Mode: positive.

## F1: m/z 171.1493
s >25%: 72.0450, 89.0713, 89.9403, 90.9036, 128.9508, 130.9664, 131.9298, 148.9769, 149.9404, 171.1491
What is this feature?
Best ion formula, uncertain: C9H19N2O+. A better scan would help confirm this. Elutes at 0.7 min.

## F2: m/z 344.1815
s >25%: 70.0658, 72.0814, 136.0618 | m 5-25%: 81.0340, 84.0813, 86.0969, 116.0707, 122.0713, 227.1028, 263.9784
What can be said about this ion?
Ion C15H26N3O6+, likely [M+H]+ of C15H25N3O6; structure open. Elutes at 0.4 min.
Structure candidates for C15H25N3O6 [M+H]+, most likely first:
  10% Pro-Glu-Val, CC(C)C(NC(=O)C(CCC(=O)O)NC(=O)C1CCCN1)C(=O)O
  7% Val-Pro-Glu, CC(C)C(N)C(=O)N1CCCC1C(=O)NC(CCC(=O)O)C(=O)O
  6% Glu-Val-Pro, CC(C)C(NC(=O)C(N)CCC(=O)O)C(=O)N1CCCC1C(=O)O
  5% Val-Glu-Pro, CC(C)C(N)C(=O)NC(CCC(=O)O)C(=O)N1CCCC1C(=O)O
  72% none of these

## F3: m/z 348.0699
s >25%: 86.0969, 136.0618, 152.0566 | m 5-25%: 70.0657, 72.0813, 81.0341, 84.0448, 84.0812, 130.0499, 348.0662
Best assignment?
[M+H]+ of C10H14N5O7P; a weak lead is 3'-AMP, Nc1ncnc2c1ncn2C1OC(CO)C(OP(=O)(O)O)C1O or something close to it. Elutes at 0.5 min.
Structure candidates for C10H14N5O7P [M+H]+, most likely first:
  13% 2'-Adenylic acid, Nc1ncnc2c1ncn2C1OC(CO)C(O)C1OP(=O)(O)O
  10% 3'-AMP, Nc1ncnc2c1ncn2C1OC(CO)C(OP(=O)(O)O)C1O
  3% Nc1ncnc2c1ncn2C1OC(CO)C2OP(O)(O)(O)OC21
  3% adenosine 5'-monophosphate, Nc1ncnc2c1ncn2C1OC(COP(=O)(O)O)C(O)C1O
  71% none of these

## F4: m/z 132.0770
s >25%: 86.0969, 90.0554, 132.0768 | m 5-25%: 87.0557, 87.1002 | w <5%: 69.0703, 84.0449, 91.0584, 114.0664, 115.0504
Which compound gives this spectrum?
[M+H]+ of C4H9N3O2, probably Creatine, CN(CC(=O)O)C(=N)N. Likely class: Carboxylic acids and derivatives. Elutes at 0.5 min.
Structure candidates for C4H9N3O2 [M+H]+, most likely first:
  88% Creatine, CN(CC(=O)O)C(=N)N
  12% none of these

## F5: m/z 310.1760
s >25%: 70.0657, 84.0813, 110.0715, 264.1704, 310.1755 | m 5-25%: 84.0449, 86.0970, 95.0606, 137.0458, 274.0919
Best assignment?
Best ion formula, uncertain: C15H24N3O4+. A better scan would help confirm this. Elutes at 0.7 min.

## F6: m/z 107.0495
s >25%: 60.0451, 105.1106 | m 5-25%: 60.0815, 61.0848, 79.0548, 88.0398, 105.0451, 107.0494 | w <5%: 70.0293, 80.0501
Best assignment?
Mass differences fit CO to 79.0548. Best ion formula, uncertain: C7H7O+. May be an in-source fragment. Much of the strong signal is not assigned to this ion. Elutes at 0.4 min.

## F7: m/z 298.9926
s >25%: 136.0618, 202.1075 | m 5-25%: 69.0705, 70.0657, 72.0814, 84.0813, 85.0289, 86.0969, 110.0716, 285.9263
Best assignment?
Fragments with one fitting formula: 86.0969 C5H12N+, 84.0813 C5H10N+, 70.0657 C4H8N+. Possible markers: 70.0657 (proline immonium). No confident formula. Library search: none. Elutes at 0.7 min.

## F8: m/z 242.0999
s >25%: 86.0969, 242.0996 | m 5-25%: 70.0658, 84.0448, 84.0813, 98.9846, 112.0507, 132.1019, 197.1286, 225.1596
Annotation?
Tentatively pantothenic acid, CC(C)(CO)C(O)C(=O)NCCC(=O)O (C9H17NO5, [M+Na]+). Elutes at 0.7 min.
Structure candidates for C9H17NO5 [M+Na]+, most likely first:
  67% pantothenic acid, CC(C)(CO)C(O)C(=O)NCCC(=O)O
  33% none of these

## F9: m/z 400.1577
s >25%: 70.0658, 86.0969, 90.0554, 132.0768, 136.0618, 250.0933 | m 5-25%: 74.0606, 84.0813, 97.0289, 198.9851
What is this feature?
Fragments with one fitting formula: 90.0554 C3H8NO2+, 86.0969 C5H12N+, 70.0658 C4H8N+. Possible markers: 70.0658 (proline immonium). No confident formula. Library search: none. Elutes at 0.6 min.

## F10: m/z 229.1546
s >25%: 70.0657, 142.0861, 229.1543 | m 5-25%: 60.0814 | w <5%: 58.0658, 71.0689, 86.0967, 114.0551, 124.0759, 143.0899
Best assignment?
[M]+ of C11H21N2O3, probably Tmap, CC(C(=O)N1CCCC1C(=O)[O-])[N+](C)(C)C. Likely class: Carboxylic acids and derivatives. Elutes at 0.4 min.
Structure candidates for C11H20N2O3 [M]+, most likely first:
  70% Tmap, CC(C(=O)N1CCCC1C(=O)[O-])[N+](C)(C)C
  30% none of these

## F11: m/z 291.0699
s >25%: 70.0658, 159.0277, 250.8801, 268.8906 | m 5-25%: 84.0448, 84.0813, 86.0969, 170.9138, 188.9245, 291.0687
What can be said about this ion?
Mass differences fit C5H8O4 to 159.0277. [M+Na]+ of C10H12N4O5, probably Inosine, O=c1nc[nH]c2c1ncn2C1OC(CO)C(O)C1O. Elutes at 0.6 min.

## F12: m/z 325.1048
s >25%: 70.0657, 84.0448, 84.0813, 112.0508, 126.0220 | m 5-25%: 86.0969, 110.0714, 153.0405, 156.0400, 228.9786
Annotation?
Fragments with one fitting formula: 112.0508 C4H6N3O+, 84.0813 C5H10N+, 70.0657 C4H8N+. Possible markers: 84.0813 (lysine or pipecolate immonium), 70.0657 (proline immonium). No confident formula. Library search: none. Elutes at 0.6 min.

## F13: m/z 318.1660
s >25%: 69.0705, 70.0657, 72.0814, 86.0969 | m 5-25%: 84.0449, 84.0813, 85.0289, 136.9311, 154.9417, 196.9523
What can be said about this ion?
Ion C13H24N3O6+, likely [M+H]+ of C13H23N3O6; structure open. Elutes at 0.7 min.
Structure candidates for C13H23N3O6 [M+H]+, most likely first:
  15% Leu-Gly-Glu, CC(C)CC(N)C(=O)NCC(=O)NC(CCC(=O)O)C(=O)O
  10% Ile-Asp-Ala, CCC(C)C(N)C(=O)NC(CC(=O)O)C(=O)NC(C)C(=O)O
  7% Leu-Glu-Gly, CC(C)CC(N)C(=O)NC(CCC(=O)O)C(=O)NCC(=O)O
  68% none of these

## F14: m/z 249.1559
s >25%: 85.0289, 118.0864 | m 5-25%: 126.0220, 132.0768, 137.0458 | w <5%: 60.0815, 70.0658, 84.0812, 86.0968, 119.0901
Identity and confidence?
Fragments with one fitting formula: 118.0864 C5H12NO2+, 85.0289 C4H5O2+. Possible markers: 85.0289 (the acylcarnitine marker). No confident formula. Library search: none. Elutes at 0.7 min.

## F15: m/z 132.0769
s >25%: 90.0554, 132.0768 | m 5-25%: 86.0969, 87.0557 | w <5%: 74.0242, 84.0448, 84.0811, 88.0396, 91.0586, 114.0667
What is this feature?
[M+H]+ of C4H9N3O2, probably Creatine, CN(CC(=O)O)C(=N)N. Elutes at 0.8 min.
Structure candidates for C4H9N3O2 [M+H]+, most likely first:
  89% Creatine, CN(CC(=O)O)C(=N)N
  11% none of these

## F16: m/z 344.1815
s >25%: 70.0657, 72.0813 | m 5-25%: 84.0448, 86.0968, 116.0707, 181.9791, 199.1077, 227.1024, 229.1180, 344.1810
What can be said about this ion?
[M+H]+ of C15H25N3O6; probably Pro-Glu-Val, CC(C)C(NC(=O)C(CCC(=O)O)NC(=O)C1CCCN1)C(=O)O or a near isomer. Elutes at 0.8 min.
Structure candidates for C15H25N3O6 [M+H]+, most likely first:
  74% Pro-Glu-Val, CC(C)C(NC(=O)C(CCC(=O)O)NC(=O)C1CCCN1)C(=O)O
  26% none of these

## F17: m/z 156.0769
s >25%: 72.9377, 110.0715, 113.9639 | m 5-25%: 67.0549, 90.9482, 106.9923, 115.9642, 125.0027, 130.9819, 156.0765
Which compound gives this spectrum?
Mass differences fit CH2O2 to 110.0715. histidine, NC(Cc1c[nH]cn1)C(=O)O; C6H9N3O2, [M+H]+. No standard was run. Much of the strong signal is not assigned to this ion. Elutes at 0.6 min.

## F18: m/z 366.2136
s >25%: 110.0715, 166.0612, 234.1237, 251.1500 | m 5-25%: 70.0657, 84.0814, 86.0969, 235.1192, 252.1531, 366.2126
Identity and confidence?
[M+H]+ of C17H27N5O4; a weak lead is CCC(C)C(N)C(=O)NC(Cc1cnc[nH]1)C(=O)N1CCCC1C(=O)O or something close to it. Elutes at 0.6 min.
Structure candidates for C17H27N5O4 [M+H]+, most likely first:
  22% CCC(C)C(N)C(=O)NC(Cc1cnc[nH]1)C(=O)N1CCCC1C(=O)O
  4% CC(C)CC(N)C(=O)NC(Cc1cnc[nH]1)C(=O)N1CCCC1C(=O)O
  74% none of these

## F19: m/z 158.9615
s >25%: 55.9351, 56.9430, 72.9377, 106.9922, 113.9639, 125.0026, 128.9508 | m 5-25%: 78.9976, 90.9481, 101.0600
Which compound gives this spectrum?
Likely inorganic or metal-containing ion. Elutes at 0.6 min.

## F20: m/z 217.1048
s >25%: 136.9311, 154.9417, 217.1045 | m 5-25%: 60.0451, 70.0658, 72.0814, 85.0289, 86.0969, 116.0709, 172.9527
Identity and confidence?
Fragments with one fitting formula: 86.0969 C5H12N+, 72.0814 C4H10N+, 70.0658 C4H8N+. Possible markers: 86.0969 (leucine or isoleucine immonium), 70.0658 (proline immonium). No confident formula. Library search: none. Elutes at 0.7 min.

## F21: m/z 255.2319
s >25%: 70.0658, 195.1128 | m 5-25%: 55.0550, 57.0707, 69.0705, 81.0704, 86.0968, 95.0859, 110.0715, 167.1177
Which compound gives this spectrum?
Fragments with one fitting formula: 95.0859 C7H11+, 69.0705 C5H9+, 57.0707 C4H9+. No confident formula. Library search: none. Elutes at 0.7 min.

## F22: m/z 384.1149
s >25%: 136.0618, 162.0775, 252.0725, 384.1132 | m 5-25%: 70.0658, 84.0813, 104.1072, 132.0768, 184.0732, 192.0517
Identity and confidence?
[M+H]+ of C14H17N5O8, probably S-N6-succinyladenosine, O=C(O)CC(Nc1ncnc2c1ncn2C1OC(CO)C(O)C1O)C(=O)O. Elutes at 0.6 min.
Structure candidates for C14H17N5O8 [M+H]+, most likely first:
  82% S-N6-succinyladenosine, O=C(O)CC(Nc1ncnc2c1ncn2C1OC(CO)C(O)C1O)C(=O)O
  18% none of these

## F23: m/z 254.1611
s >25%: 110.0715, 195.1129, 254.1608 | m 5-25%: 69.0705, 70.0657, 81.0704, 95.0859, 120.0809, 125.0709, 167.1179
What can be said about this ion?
Best ion formula, uncertain: C11H20N5O2+. Elutes at 0.7 min.
Structure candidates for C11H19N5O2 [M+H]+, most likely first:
  40% Verpacamide A, NC(N)=NCCCC1NC(=O)C2CCCN2C1=O
  60% none of these

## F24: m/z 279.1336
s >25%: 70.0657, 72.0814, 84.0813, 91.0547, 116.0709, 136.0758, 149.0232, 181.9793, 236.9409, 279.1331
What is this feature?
[M+H]+ of C14H18N2O4; a weak lead is tyrosyl-proline, NC(Cc1ccc(O)cc1)C(=O)N1CCCC1C(=O)O or something close to it. Elutes at 0.6 min.
Structure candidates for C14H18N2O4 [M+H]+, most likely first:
  37% tyrosyl-proline, NC(Cc1ccc(O)cc1)C(=O)N1CCCC1C(=O)O
  63% none of these

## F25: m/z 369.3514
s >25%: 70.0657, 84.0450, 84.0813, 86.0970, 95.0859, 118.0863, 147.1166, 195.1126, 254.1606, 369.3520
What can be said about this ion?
Fragments with one fitting formula: 118.0863 C5H12NO2+, 84.0813 C5H10N+, 70.0657 C4H8N+. Possible markers: 84.0813 (lysine or pipecolate immonium), 70.0657 (proline immonium). No confident formula. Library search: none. Elutes at 0.8 min.

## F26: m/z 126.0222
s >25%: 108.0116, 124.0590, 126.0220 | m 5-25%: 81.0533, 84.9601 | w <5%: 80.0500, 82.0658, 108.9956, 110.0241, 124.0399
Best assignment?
Mass differences fit H2O to 108.0116. Taurine, NCCS(=O)(=O)O; C2H7NO3S, [M+H]+. No standard was run. Elutes at 0.4 min.

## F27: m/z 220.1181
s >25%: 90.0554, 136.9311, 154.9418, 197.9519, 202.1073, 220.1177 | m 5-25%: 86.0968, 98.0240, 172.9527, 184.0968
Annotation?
Mass differences fit H2O to 202.1073, 2 H2O to 184.0968. [M+H]+ of C9H17NO5, probably pantothenic acid, CC(C)(CO)C(O)C(=O)NCCC(=O)O. Likely class: Organooxygen compounds. Elutes at 0.7 min.
Structure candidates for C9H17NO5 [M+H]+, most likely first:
  86% pantothenic acid, CC(C)(CO)C(O)C(=O)NCCC(=O)O
  14% none of these

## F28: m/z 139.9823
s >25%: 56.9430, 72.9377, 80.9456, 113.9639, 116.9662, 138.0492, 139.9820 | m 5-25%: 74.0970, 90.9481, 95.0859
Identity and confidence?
Likely inorganic or metal-containing ion. Elutes at 0.7 min.

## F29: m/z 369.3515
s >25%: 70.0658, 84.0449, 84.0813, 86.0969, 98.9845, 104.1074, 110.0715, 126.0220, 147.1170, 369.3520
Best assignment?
Fragments with one fitting formula: 110.0715 C5H8N3+, 84.0813 C5H10N+, 70.0658 C4H8N+. Possible markers: 110.0715 (histidine immonium), 84.0813 (lysine or pipecolate immonium), 70.0658 (proline immonium). No confident formula. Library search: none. Elutes at 0.6 min.

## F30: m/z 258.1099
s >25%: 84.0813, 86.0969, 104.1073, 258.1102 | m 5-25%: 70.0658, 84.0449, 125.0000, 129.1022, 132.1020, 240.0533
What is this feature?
Fragments with one fitting formula: 104.1073 C5H14NO+, 86.0969 C5H12N+, 84.0813 C5H10N+. Possible markers: 104.1073 (choline), 84.0813 (lysine or pipecolate immonium). Ranked ion formulas (unconfirmed): C8H21NO6P+ (score 0.62, explains 78%). If right, neutral C8H20NO6P, [M+H]+. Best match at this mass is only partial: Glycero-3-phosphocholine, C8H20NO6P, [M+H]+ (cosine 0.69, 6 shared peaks). Elutes at 0.5 min.

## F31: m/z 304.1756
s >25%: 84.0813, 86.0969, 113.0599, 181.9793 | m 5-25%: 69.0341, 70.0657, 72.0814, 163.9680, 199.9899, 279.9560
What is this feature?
Best ion formula, uncertain: C14H26NO6+. A better scan would help confirm this. Elutes at 0.6 min.

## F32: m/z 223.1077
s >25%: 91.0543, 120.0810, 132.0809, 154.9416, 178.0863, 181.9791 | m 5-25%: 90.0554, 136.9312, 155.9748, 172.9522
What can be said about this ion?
Mass differences fit CH3NO to 178.0863. Best ion formula, uncertain: C11H15N2O3+. Elutes at 0.7 min.
Structure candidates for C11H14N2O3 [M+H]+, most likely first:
  11% Glycyl-phenylalanine, NCC(=O)NC(Cc1ccccc1)C(=O)O
  89% none of these

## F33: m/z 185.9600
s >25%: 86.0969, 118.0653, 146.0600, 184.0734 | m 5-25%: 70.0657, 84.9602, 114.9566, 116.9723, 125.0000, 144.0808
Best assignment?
No confident formula. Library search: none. Elutes at 0.7 min.

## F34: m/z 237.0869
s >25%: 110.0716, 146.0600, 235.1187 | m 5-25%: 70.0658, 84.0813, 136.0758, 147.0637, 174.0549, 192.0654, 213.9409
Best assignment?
Mass differences fit CH3NO to 192.0654. Tentatively Formylkynurenine, NC(CC(=O)c1ccccc1NC=O)C(=O)O (C11H12N2O4, [M+H]+). Elutes at 0.4 min.
Structure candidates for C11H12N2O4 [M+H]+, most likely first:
  58% Formylkynurenine, NC(CC(=O)c1ccccc1NC=O)C(=O)O
  4% 4-(2-aminophenyl)-2-formamido-4-oxobutanoic acid, Nc1ccccc1C(=O)CC(NC=O)C(=O)O
  38% none of these

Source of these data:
Organism: Mus musculus
Mass spectrometer: Q Exactive
Sample metadata: latitude and longitude as deposited: 35.19 N, 97.44 W; method: C8 column, positive mode, Q Exactive; extract: methanol-water (1:1); material: heart slices
Study: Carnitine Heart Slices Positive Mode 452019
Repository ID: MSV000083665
